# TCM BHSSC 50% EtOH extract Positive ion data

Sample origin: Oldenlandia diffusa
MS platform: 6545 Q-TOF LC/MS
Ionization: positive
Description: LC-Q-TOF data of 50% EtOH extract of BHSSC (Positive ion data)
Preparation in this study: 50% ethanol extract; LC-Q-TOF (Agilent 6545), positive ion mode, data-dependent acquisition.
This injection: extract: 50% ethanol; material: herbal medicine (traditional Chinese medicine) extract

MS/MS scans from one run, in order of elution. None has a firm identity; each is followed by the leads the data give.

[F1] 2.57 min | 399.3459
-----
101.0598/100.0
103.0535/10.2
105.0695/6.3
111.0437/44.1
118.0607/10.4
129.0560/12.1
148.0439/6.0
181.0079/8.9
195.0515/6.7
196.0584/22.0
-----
Best ion formula, uncertain: C24H47O4+. This scan alone may not settle the call. Confidence 0.75.
Ranked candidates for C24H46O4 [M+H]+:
  12% bis(7-methyloctyl) hexanedioate, CC(C)CCCCCCOC(=O)CCCCC(=O)OCCCCCCC(C)C
  5% 6-octadecoxy-6-oxohexanoic acid, CCCCCCCCCCCCCCCCCCOC(=O)CCCCC(=O)O
  4% dinonyl hexanedioate, CCCCCCCCCOC(=O)CCCCC(=O)OCCCCCCCCC
  3% 6-(16-methylheptadecoxy)-6-oxohexanoic acid, CC(C)CCCCCCCCCCCCCCCOC(=O)CCCCC(=O)O
  76% something else
Peaks:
  101.0598: C5H9O2+
  103.0535: C8H7+
  105.0695: C8H9+
  111.0437: C6H7O2+

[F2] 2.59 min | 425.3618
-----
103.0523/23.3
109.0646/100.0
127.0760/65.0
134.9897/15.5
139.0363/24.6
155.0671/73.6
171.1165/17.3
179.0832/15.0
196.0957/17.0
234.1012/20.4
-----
Tentatively DINCH, CC(C)CCCCCCOC(=O)C1CCCCC1C(=O)OCCCCCCC(C)C (C26H48O4, [M+H]+). Some main peaks are unassigned, so the spectrum may be mixed.

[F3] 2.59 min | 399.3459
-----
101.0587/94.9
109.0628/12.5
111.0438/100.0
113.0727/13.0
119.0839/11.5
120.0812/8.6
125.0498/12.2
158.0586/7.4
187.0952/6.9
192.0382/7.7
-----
Best ion formula, uncertain: C24H47O4+. This scan alone may not settle the call. Confidence 0.74.
Ranked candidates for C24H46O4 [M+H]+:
  11% bis(7-methyloctyl) hexanedioate, CC(C)CCCCCCOC(=O)CCCCC(=O)OCCCCCCC(C)C
  4% 6-octadecoxy-6-oxohexanoic acid, CCCCCCCCCCCCCCCCCCOC(=O)CCCCC(=O)O
  3% dinonyl hexanedioate, CCCCCCCCCOC(=O)CCCCC(=O)OCCCCCCCCC
  3% 6-(16-methylheptadecoxy)-6-oxohexanoic acid, CC(C)CCCCCCCCCCCCCCCOC(=O)CCCCC(=O)O
  79% something else
Peaks:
  101.0587: C5H9O2+
  111.0438: C6H7O2+
  119.0839: C9H11+
  187.0952: C9H15O4+

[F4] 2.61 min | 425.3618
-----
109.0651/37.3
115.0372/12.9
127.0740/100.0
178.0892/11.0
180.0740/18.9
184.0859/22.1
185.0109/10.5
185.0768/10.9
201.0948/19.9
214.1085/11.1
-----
Best ion formula, uncertain: C26H49O4+. Confidence 0.66.
Peaks:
  109.0651: C7H9O+
  115.0372: C5H7O3+
  127.0740: C7H11O2+

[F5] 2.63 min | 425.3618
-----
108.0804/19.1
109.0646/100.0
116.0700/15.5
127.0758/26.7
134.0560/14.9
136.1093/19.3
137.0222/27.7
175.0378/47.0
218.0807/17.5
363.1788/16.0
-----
Best ion formula, uncertain: C26H49O4+.

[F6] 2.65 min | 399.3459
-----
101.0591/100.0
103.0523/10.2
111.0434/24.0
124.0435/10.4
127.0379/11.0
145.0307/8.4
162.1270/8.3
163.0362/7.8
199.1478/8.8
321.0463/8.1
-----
Best ion formula, uncertain: C24H47O4+. Class: Fatty Acyls. Confidence 0.58.
Ranked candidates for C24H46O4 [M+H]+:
  13% bis(7-methyloctyl) hexanedioate, CC(C)CCCCCCOC(=O)CCCCC(=O)OCCCCCCC(C)C
  5% dinonyl hexanedioate, CCCCCCCCCOC(=O)CCCCC(=O)OCCCCCCCCC
  4% 6-octadecoxy-6-oxohexanoic acid, CCCCCCCCCCCCCCCCCCOC(=O)CCCCC(=O)O
  78% something else
Peaks:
  101.0591: C5H9O2+
  111.0434: C6H7O2+
  127.0379: C6H7O3+
  199.1478: C15H19+

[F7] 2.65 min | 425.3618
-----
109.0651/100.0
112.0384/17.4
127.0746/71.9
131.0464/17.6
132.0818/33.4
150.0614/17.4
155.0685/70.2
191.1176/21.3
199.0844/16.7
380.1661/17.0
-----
Tentatively DINCH, CC(C)CCCCCCOC(=O)C1CCCCC1C(=O)OCCCCCCC(C)C (C26H48O4, [M+H]+). Class: Fatty Acyls. Confidence 0.62.
Ranked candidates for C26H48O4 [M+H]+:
  62% DINCH, CC(C)CCCCCCOC(=O)C1CCCCC1C(=O)OCCCCCCC(C)C
  38% something else
Peaks:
  109.0651: C7H9O+
  127.0746: C7H11O2+
  155.0685: C8H11O3+

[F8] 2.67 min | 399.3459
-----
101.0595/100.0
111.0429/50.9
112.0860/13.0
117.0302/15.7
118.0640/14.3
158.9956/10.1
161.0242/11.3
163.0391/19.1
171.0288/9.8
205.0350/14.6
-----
Best ion formula, uncertain: C24H47O4+. Class: Fatty Acyls. Confidence 0.60.
Ranked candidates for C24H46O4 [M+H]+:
  15% bis(7-methyloctyl) hexanedioate, CC(C)CCCCCCOC(=O)CCCCC(=O)OCCCCCCC(C)C
  5% dinonyl hexanedioate, CCCCCCCCCOC(=O)CCCCC(=O)OCCCCCCCCC
  5% 6-octadecoxy-6-oxohexanoic acid, CCCCCCCCCCCCCCCCCCOC(=O)CCCCC(=O)O
  75% something else
Peaks:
  101.0595: C5H9O2+
  111.0429: C6H7O2+

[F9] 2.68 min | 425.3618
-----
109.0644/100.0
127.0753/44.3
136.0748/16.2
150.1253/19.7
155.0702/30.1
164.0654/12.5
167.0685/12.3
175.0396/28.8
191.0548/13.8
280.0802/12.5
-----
Tentatively DINCH, CC(C)CCCCCCOC(=O)C1CCCCC1C(=O)OCCCCCCC(C)C (C26H48O4, [M+H]+). Confidence 0.56.
Ranked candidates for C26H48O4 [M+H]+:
  56% DINCH, CC(C)CCCCCCOC(=O)C1CCCCC1C(=O)OCCCCCCC(C)C
  44% something else
Peaks:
  109.0644: C7H9O+
  127.0753: C7H11O2+
  155.0702: C8H11O3+
  167.0685: C9H11O3+

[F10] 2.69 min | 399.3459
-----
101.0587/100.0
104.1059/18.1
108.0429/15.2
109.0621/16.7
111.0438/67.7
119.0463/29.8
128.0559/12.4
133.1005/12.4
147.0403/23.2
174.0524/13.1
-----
Best ion formula, uncertain: C24H47O4+. This scan alone may not settle the call.

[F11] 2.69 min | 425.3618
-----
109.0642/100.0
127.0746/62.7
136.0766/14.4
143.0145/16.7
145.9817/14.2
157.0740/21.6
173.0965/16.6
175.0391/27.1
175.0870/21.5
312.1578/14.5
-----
Tentatively DINCH, CC(C)CCCCCCOC(=O)C1CCCCC1C(=O)OCCCCCCC(C)C (C26H48O4, [M+H]+). Confidence 0.56.
Ranked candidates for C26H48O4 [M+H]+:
  56% DINCH, CC(C)CCCCCCOC(=O)C1CCCCC1C(=O)OCCCCCCC(C)C
  44% something else
Peaks:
  109.0642: C7H9O+
  127.0746: C7H11O2+
  173.0965: C12H13O+

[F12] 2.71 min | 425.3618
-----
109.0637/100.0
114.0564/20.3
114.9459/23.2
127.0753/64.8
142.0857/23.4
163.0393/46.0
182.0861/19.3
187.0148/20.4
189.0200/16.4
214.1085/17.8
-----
Best ion formula, uncertain: C26H49O4+.

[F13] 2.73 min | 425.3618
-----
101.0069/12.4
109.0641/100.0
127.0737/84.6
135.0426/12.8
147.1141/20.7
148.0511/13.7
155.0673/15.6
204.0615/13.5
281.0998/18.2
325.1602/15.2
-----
Tentatively DINCH, CC(C)CCCCCCOC(=O)C1CCCCC1C(=O)OCCCCCCC(C)C (C26H48O4, [M+H]+). Confidence 0.56.
Ranked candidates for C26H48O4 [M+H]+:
  56% DINCH, CC(C)CCCCCCOC(=O)C1CCCCC1C(=O)OCCCCCCC(C)C
  7% dinonyl cyclohexane-1,2-dicarboxylate, CCCCCCCCCOC(=O)C1CCCCC1C(=O)OCCCCCCCCC
  37% something else
Peaks:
  109.0641: C7H9O+
  127.0737: C7H11O2+
  135.0426: C8H7O2+

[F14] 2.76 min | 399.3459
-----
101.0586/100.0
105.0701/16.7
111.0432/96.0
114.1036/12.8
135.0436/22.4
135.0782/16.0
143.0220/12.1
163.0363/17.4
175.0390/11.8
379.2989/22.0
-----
Best ion formula, uncertain: C24H47O4+. This scan alone may not settle the call. Confidence 0.76.
Ranked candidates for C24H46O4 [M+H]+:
  12% bis(7-methyloctyl) hexanedioate, CC(C)CCCCCCOC(=O)CCCCC(=O)OCCCCCCC(C)C
  5% 6-octadecoxy-6-oxohexanoic acid, CCCCCCCCCCCCCCCCCCOC(=O)CCCCC(=O)O
  4% dinonyl hexanedioate, CCCCCCCCCOC(=O)CCCCC(=O)OCCCCCCCCC
  3% 6-(16-methylheptadecoxy)-6-oxohexanoic acid, CC(C)CCCCCCCCCCCCCCCOC(=O)CCCCC(=O)O
  76% something else
Peaks:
  101.0586: C5H9O2+
  105.0701: C8H9+
  111.0432: C6H7O2+

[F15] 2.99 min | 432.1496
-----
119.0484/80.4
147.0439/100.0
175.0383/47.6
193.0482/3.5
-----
[M+NH4]+ of C18H22O11; a weak lead is asperuloside, CC(=O)OCC1=CC2OC(=O)C3=COC(OC4OC(CO)C(O)C(O)C4O)C1C32 or something close to it. Confidence 0.57.
Ranked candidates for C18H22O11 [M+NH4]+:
  57% asperuloside, CC(=O)OCC1=CC2OC(=O)C3=COC(OC4OC(CO)C(O)C(O)C4O)C1C32
  8% CC(=O)OCC1=CC2OC(=O)C3=COC(OCC4OC(O)C(O)C(O)C4O)C1C32
  35% something else
Peaks:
  119.0484: C8H7O+
  147.0439: C9H7O2+
  175.0383: C10H7O3+

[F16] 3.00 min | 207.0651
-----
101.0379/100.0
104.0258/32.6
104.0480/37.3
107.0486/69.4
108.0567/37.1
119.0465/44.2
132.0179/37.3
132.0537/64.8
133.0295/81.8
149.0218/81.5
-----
Likely formula C11H10O4 ([M+H]+, ion C11H11O4+). Confidence 0.81.
Peaks:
  101.0379: C8H5+
  107.0486: C7H7O+
  149.0218: C8H5O3+

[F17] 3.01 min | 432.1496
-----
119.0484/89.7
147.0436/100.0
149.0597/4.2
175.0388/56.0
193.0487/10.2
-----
[M+NH4]+ of C18H22O11; a weak lead is asperuloside, CC(=O)OCC1=CC2OC(=O)C3=COC(OC4OC(CO)C(O)C(O)C4O)C1C32 or something close to it. Confidence 0.57.
Ranked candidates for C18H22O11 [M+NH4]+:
  57% asperuloside, CC(=O)OCC1=CC2OC(=O)C3=COC(OC4OC(CO)C(O)C(O)C4O)C1C32
  8% CC(=O)OCC1=CC2OC(=O)C3=COC(OCC4OC(O)C(O)C(O)C4O)C1C32
  35% something else
Peaks:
  119.0484: C8H7O+
  147.0436: C9H7O2+
  149.0597: C9H9O2+
  175.0388: C10H7O3+
  193.0487: C10H9O4+

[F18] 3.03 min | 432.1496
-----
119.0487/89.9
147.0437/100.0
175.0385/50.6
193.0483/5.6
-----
[M+NH4]+ of C18H22O11; a weak lead is asperuloside, CC(=O)OCC1=CC2OC(=O)C3=COC(OC4OC(CO)C(O)C(O)C4O)C1C32 or something close to it. Confidence 0.57.
Ranked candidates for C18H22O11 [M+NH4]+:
  57% asperuloside, CC(=O)OCC1=CC2OC(=O)C3=COC(OC4OC(CO)C(O)C(O)C4O)C1C32
  8% CC(=O)OCC1=CC2OC(=O)C3=COC(OCC4OC(O)C(O)C(O)C4O)C1C32
  35% something else
Peaks:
  119.0487: C8H7O+
  147.0437: C9H7O2+
  175.0385: C10H7O3+
  193.0483: C10H9O4+

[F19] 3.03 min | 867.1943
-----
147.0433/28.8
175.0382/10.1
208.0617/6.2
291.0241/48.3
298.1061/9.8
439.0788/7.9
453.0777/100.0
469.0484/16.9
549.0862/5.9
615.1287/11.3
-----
Best ion formula, uncertain: C36H44KO22+. This ion alone may not settle the call. Confidence 0.59.
Peaks:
  147.0433: C9H7O2+
  175.0382: C10H7O3+
  291.0241: C12H12KO6+

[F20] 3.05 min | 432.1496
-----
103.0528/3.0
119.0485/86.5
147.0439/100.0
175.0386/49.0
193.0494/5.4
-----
[M+NH4]+ of C18H22O11; a weak lead is asperuloside, CC(=O)OCC1=CC2OC(=O)C3=COC(OC4OC(CO)C(O)C(O)C4O)C1C32 or something close to it. Confidence 0.57.
Ranked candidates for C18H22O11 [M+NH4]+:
  57% asperuloside, CC(=O)OCC1=CC2OC(=O)C3=COC(OC4OC(CO)C(O)C(O)C4O)C1C32
  8% CC(=O)OCC1=CC2OC(=O)C3=COC(OCC4OC(O)C(O)C(O)C4O)C1C32
  35% something else
Peaks:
  119.0485: C8H7O+
  147.0439: C9H7O2+
  175.0386: C10H7O3+
  193.0494: C10H9O4+

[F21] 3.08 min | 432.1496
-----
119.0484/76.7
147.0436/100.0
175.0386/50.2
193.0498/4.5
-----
[M+NH4]+ of C18H22O11; a weak lead is asperuloside, CC(=O)OCC1=CC2OC(=O)C3=COC(OC4OC(CO)C(O)C(O)C4O)C1C32 or something close to it. Confidence 0.57.
Ranked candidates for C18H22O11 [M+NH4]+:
  57% asperuloside, CC(=O)OCC1=CC2OC(=O)C3=COC(OC4OC(CO)C(O)C(O)C4O)C1C32
  8% CC(=O)OCC1=CC2OC(=O)C3=COC(OCC4OC(O)C(O)C(O)C4O)C1C32
  35% something else
Peaks:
  119.0484: C8H7O+
  147.0436: C9H7O2+
  175.0386: C10H7O3+
  193.0498: C10H9O4+

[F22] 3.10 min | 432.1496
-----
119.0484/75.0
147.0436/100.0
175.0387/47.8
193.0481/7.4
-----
[M+NH4]+ of C18H22O11; a weak lead is asperuloside, CC(=O)OCC1=CC2OC(=O)C3=COC(OC4OC(CO)C(O)C(O)C4O)C1C32 or something close to it. Confidence 0.57.
Ranked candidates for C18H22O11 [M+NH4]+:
  57% asperuloside, CC(=O)OCC1=CC2OC(=O)C3=COC(OC4OC(CO)C(O)C(O)C4O)C1C32
  8% CC(=O)OCC1=CC2OC(=O)C3=COC(OCC4OC(O)C(O)C(O)C4O)C1C32
  35% something else
Peaks:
  119.0484: C8H7O+
  147.0436: C9H7O2+
  175.0387: C10H7O3+
  193.0481: C10H9O4+

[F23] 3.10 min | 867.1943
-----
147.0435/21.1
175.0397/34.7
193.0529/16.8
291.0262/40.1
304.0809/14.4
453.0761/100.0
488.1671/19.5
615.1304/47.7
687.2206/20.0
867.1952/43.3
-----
Best ion formula, uncertain: C36H44KO22+. This ion alone may not settle the call. Confidence 0.68.
Peaks:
  147.0435: C9H7O2+
  175.0397: C10H7O3+
  687.2206: C34H39O15+
  867.1952: precursor

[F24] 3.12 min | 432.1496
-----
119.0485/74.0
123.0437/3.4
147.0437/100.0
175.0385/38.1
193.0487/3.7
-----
[M+NH4]+ of C18H22O11; a weak lead is asperuloside, CC(=O)OCC1=CC2OC(=O)C3=COC(OC4OC(CO)C(O)C(O)C4O)C1C32 or something close to it. Confidence 0.57.
Ranked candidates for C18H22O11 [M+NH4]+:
  57% asperuloside, CC(=O)OCC1=CC2OC(=O)C3=COC(OC4OC(CO)C(O)C(O)C4O)C1C32
  8% CC(=O)OCC1=CC2OC(=O)C3=COC(OCC4OC(O)C(O)C(O)C4O)C1C32
  35% something else
Peaks:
  119.0485: C8H7O+
  147.0437: C9H7O2+
  175.0385: C10H7O3+

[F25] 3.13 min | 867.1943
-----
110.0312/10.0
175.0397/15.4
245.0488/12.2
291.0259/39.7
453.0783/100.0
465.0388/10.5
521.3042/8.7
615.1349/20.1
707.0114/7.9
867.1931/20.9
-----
Best ion formula, uncertain: C36H44KO22+. This ion alone may not settle the call. Confidence 0.73.
Peaks:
  175.0397: C10H7O3+
  245.0488: C6H13O10+
  867.1931: precursor

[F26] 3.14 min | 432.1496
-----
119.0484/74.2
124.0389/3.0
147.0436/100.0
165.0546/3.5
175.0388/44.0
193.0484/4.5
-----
[M+NH4]+ of C18H22O11; a weak lead is asperuloside, CC(=O)OCC1=CC2OC(=O)C3=COC(OC4OC(CO)C(O)C(O)C4O)C1C32 or something close to it. Confidence 0.57.
Ranked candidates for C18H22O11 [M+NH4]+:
  57% asperuloside, CC(=O)OCC1=CC2OC(=O)C3=COC(OC4OC(CO)C(O)C(O)C4O)C1C32
  8% CC(=O)OCC1=CC2OC(=O)C3=COC(OCC4OC(O)C(O)C(O)C4O)C1C32
  35% something else
Peaks:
  119.0484: C8H7O+
  147.0436: C9H7O2+
  175.0388: C10H7O3+
  193.0484: C10H9O4+

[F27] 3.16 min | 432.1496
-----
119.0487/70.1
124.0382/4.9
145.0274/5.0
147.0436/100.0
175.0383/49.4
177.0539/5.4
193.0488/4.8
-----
[M+NH4]+ of C18H22O11; a weak lead is asperuloside, CC(=O)OCC1=CC2OC(=O)C3=COC(OC4OC(CO)C(O)C(O)C4O)C1C32 or something close to it. Confidence 0.57.
Ranked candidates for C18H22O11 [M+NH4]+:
  57% asperuloside, CC(=O)OCC1=CC2OC(=O)C3=COC(OC4OC(CO)C(O)C(O)C4O)C1C32
  8% CC(=O)OCC1=CC2OC(=O)C3=COC(OCC4OC(O)C(O)C(O)C4O)C1C32
  35% something else
Peaks:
  119.0487: C8H7O+
  145.0274: C9H5O2+
  147.0436: C9H7O2+
  175.0383: C10H7O3+
  177.0539: C10H9O3+
  193.0488: C10H9O4+

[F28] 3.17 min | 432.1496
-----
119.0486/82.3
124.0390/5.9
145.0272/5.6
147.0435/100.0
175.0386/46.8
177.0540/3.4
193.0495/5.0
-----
[M+NH4]+ of C18H22O11; a weak lead is asperuloside, CC(=O)OCC1=CC2OC(=O)C3=COC(OC4OC(CO)C(O)C(O)C4O)C1C32 or something close to it. Confidence 0.57.
Ranked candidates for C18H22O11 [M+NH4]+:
  57% asperuloside, CC(=O)OCC1=CC2OC(=O)C3=COC(OC4OC(CO)C(O)C(O)C4O)C1C32
  8% CC(=O)OCC1=CC2OC(=O)C3=COC(OCC4OC(O)C(O)C(O)C4O)C1C32
  35% something else
Peaks:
  119.0486: C8H7O+
  145.0272: C9H5O2+
  147.0435: C9H7O2+
  175.0386: C10H7O3+
  193.0495: C10H9O4+

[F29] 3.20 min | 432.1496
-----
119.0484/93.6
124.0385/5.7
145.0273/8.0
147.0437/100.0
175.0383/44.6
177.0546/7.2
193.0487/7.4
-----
[M+NH4]+ of C18H22O11; a weak lead is asperuloside, CC(=O)OCC1=CC2OC(=O)C3=COC(OC4OC(CO)C(O)C(O)C4O)C1C32 or something close to it. Confidence 0.56.
Ranked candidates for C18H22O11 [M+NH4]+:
  56% asperuloside, CC(=O)OCC1=CC2OC(=O)C3=COC(OC4OC(CO)C(O)C(O)C4O)C1C32
  8% CC(=O)OCC1=CC2OC(=O)C3=COC(OCC4OC(O)C(O)C(O)C4O)C1C32
  36% something else
Peaks:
  119.0484: C8H7O+
  145.0273: C9H5O2+
  147.0437: C9H7O2+
  175.0383: C10H7O3+
  177.0546: C10H9O3+
  193.0487: C10H9O4+

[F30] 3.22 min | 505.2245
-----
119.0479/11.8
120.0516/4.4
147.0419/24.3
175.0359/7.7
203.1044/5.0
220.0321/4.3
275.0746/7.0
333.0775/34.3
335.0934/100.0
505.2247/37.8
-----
Best ion formula, uncertain: C21H38NaO12+. Confidence 0.80.
Peaks:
  119.0479: C8H7O+
  147.0419: C7H8NaO2+
  333.0775: C11H18NaO10+
  505.2247: precursor

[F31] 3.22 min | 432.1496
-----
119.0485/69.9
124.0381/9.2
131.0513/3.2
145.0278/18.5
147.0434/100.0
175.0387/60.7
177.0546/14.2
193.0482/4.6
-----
[M+NH4]+ of C18H22O11; a weak lead is asperuloside, CC(=O)OCC1=CC2OC(=O)C3=COC(OC4OC(CO)C(O)C(O)C4O)C1C32 or something close to it. Confidence 0.56.
Ranked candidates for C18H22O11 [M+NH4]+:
  56% asperuloside, CC(=O)OCC1=CC2OC(=O)C3=COC(OC4OC(CO)C(O)C(O)C4O)C1C32
  8% CC(=O)OCC1=CC2OC(=O)C3=COC(OCC4OC(O)C(O)C(O)C4O)C1C32
  36% something else
Peaks:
  119.0485: C8H7O+
  145.0278: C9H5O2+
  147.0434: C9H7O2+
  175.0387: C10H7O3+
  177.0546: C10H9O3+
  193.0482: C10H9O4+

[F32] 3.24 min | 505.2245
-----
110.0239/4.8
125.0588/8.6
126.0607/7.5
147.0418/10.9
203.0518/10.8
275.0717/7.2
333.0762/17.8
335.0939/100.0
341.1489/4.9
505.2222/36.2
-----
Best ion formula, uncertain: C21H38NaO12+. Confidence 0.59.
Peaks:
  125.0588: C7H9O2+
  147.0418: C7H8NaO2+
  203.0518: C6H12NaO6+
  333.0762: C11H18NaO10+
  505.2222: precursor

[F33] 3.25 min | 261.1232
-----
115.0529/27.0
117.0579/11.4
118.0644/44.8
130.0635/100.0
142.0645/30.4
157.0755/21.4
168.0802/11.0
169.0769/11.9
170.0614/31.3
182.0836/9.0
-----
Likely formula C14H16N2O3 ([M+H]+, ion C14H17N2O3+). Confidence 0.89.
Peaks:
  115.0529: C9H7+
  118.0644: C8H8N+
  130.0635: C9H8N+
  142.0645: C10H8N+
  157.0755: C10H9N2+
  168.0802: C12H10N+
  169.0769: C11H9N2+

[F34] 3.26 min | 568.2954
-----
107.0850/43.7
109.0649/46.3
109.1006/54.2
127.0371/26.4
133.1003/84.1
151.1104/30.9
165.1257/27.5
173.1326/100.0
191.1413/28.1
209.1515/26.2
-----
Best ion formula, uncertain: C25H46NO13+. Confidence 0.54.
Peaks:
  107.0850: C8H11+
  109.0649: C7H9O+
  109.1006: C8H13+
  127.0371: C6H7O3+
  151.1104: C10H15O+
  165.1257: C11H17O+
  173.1326: C13H17+
  191.1413: C13H19O+
  209.1515: C13H21O2+
